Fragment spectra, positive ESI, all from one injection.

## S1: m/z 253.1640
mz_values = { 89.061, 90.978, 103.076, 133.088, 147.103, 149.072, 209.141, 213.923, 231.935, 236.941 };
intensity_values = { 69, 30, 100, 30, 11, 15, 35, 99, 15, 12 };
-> Tentatively 2,5,8,11,14-Pentaoxahexadecan-16-ol, COCCOCCOCCOCCOCCO or a related isomer (C11H24O6, [M+H]+). Retention 10 s.
Chance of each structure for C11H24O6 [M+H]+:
2,5,8,11,14-Pentaoxahexadecan-16-ol, COCCOCCOCCOCCOCCO, p=38%
not listed, p=62%
Assigned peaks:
89.061 C4H9O2+
103.076 C5H11O2+
133.088 C6H13O3+
147.103 C7H15O3+
209.141 C9H21O5+

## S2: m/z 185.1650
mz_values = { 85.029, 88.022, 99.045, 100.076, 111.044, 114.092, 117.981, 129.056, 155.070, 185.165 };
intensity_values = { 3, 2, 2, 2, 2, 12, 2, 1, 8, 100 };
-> Ion formula probably C10H21N2O+. A better scan would help confirm this. Retention 18 s.

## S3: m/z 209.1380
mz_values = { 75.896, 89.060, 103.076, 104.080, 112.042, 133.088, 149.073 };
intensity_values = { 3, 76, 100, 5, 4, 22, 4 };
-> Likely COCCOCCOCCOCCO (C9H20O5, [M+H]+). Retention 4 s.
Chance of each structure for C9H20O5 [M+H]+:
COCCOCCOCCOCCO, p=71%
not listed, p=29%
Assigned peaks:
89.060 C4H9O2+
103.076 C5H11O2+ (piece *CCOCCOC)
133.088 C6H13O3+

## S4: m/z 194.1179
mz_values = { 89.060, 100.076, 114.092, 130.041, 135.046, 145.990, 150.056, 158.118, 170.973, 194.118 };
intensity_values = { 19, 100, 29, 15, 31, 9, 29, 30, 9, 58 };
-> Ion C11H16NO2+, likely [M+H]+ of C11H15NO2; structure open. Retention 16 s.
Assigned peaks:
100.076 C5H10NO+
114.092 C6H12NO+
135.046 C8H7O2+
150.056 C8H8NO2+
194.118 precursor

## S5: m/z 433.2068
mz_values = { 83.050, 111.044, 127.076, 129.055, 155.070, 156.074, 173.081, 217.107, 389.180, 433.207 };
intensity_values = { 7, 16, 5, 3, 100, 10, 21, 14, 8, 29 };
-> [M+H]+ of C20H32O10; best candidate, uncertain: 1,4,7,14,17,20-hexaoxacyclohexacosane-8,13,21,26-tetrone, O=C1CCCCC(=O)OCCOCCOC(=O)CCCCC(=O)OCCOCCO1. Likely class: Carboxylic acids and derivatives. Retention 7 s.
Chance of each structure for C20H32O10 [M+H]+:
1,4,7,14,17,20-hexaoxacyclohexacosane-8,13,21,26-tetrone, O=C1CCCCC(=O)OCCOCCOC(=O)CCCCC(=O)OCCOCCO1, p=67%
not listed, p=33%
Assigned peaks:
83.050 C5H7O+
111.044 C6H7O2+
127.076 C7H11O2+
173.081 C8H13O4+
217.107 C10H17O5+
389.180 C18H29O9+
433.207 precursor

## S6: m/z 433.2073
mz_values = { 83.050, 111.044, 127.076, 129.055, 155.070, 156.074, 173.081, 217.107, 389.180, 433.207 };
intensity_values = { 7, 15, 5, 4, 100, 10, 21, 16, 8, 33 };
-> [M+H]+ of C20H32O10; best candidate, uncertain: 1,4,7,14,17,20-hexaoxacyclohexacosane-8,13,21,26-tetrone, O=C1CCCCC(=O)OCCOCCOC(=O)CCCCC(=O)OCCOCCO1. Retention 13 s.
Chance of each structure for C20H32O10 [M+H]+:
1,4,7,14,17,20-hexaoxacyclohexacosane-8,13,21,26-tetrone, O=C1CCCCC(=O)OCCOCCOC(=O)CCCCC(=O)OCCOCCO1, p=67%
not listed, p=33%
Assigned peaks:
83.050 C5H7O+
111.044 C6H7O2+
127.076 C7H11O2+
129.055 C6H9O3+
173.081 C8H13O4+
217.107 C10H17O5+
389.180 C18H29O9+
433.207 precursor

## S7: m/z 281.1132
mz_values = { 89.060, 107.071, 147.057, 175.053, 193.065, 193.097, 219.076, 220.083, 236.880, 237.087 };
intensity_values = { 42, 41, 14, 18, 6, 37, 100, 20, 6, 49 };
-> Ion formula probably C13H17N2O5+. A better scan would help confirm this. Retention 15 s.
Chance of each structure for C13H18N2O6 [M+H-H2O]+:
Cc1ccc(NC(=O)OCCO)cc1NC(=O)OCCO, p=21%
not listed, p=79%
Assigned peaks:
89.060 C4H9O2+
107.071 C4H11O3+
147.057 C8H7N2O+
175.053 C9H7N2O2+
193.097 C10H13N2O2+
219.076 C11H11N2O3+
237.087 C11H13N2O4+

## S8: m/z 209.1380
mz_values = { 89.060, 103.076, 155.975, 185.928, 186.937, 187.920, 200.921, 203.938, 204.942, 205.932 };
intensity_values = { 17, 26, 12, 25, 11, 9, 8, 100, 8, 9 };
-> Ion formula C9H21O5+; adduct and structure open. Some main peaks are unassigned, so the spectrum may be mixed. Retention 10 s.

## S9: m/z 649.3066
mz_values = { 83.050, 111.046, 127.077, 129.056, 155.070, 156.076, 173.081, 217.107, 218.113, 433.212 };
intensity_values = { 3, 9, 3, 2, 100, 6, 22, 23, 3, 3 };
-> Ion formula probably C30H49O15+. Retention 9 s.
Chance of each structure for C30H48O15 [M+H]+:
O=C1CCCCC(=O)OCCOCCOC(=O)CCCCC(=O)OCCOCCOC(=O)CCCCC(=O)OCCOCCO1 (in silico), p=22%
not listed, p=78%
Assigned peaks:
111.046 C6H7O2+
173.081 C8H13O4+
217.107 C10H17O5+

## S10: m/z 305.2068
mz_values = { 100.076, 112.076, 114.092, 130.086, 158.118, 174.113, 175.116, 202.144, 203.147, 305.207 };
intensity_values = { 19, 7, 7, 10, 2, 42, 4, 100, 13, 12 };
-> Ranked ion formulas (unconfirmed): C14H29N2O5+ (81% of fragment height). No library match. Retention 18 s.

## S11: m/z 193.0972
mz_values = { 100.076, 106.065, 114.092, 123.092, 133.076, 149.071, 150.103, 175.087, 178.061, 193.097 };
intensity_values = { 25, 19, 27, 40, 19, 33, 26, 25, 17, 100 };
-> Ion C10H13N2O2+, likely [M+H]+ of C10H12N2O2; structure open. Retention 25 s.
Assigned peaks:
100.076 C5H10NO+
106.065 C7H8N+
123.092 C7H11N2+
133.076 C8H9N2+
149.071 C8H9N2O+
175.087 C10H11N2O+
193.097 precursor

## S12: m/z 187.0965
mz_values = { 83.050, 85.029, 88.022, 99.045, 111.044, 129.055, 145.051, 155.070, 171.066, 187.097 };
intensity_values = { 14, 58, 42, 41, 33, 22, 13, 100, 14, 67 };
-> Ion C9H15O4+, likely [M+H]+ of C9H14O4; structure open. Retention 4 s.
Chance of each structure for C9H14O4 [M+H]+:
4-(1-methoxyethoxy)-2,5-dimethylfuran-3-one, COC(C)OC1=C(C)OC(C)C1=O, p=16%
not listed, p=84%
Assigned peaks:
83.050 C5H7O+
85.029 C4H5O2+
99.045 C5H7O2+
111.044 C6H7O2+
129.055 C6H9O3+
145.051 C6H9O4+
171.066 C8H11O4+
187.097 precursor

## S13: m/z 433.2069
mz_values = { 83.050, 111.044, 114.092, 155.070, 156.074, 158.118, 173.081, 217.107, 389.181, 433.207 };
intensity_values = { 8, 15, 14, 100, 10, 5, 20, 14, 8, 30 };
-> [M+H]+ of C20H32O10; best candidate, uncertain: 1,4,7,14,17,20-hexaoxacyclohexacosane-8,13,21,26-tetrone, O=C1CCCCC(=O)OCCOCCOC(=O)CCCCC(=O)OCCOCCO1. Likely class: Carboxylic acids and derivatives. Retention 21 s.
Chance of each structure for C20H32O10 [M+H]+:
1,4,7,14,17,20-hexaoxacyclohexacosane-8,13,21,26-tetrone, O=C1CCCCC(=O)OCCOCCOC(=O)CCCCC(=O)OCCOCCO1, p=66%
not listed, p=34%
Assigned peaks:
83.050 C5H7O+
111.044 C6H7O2+
173.081 C8H13O4+
217.107 C10H17O5+
389.181 C18H29O9+
433.207 precursor

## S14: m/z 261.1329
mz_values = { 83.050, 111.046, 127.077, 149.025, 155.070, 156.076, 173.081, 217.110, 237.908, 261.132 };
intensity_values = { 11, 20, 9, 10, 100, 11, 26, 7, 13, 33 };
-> Probably not a sample metabolite as such: magnesium adduct ion, MgC12H19N3O2+. Retention 14 s.

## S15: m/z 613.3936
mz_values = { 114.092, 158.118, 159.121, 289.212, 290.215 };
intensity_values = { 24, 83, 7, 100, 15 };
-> No confident formula. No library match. Retention 24 s.

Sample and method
Organism or sample type: Homo sapiens
Acquired on: Q Exactive
Preparation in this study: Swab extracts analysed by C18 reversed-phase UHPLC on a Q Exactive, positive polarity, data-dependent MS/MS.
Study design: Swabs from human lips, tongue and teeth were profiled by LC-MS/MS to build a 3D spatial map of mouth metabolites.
Method: C18 RP-UHPLC, Q Exactive, positive mode
Material: mouth swab
Data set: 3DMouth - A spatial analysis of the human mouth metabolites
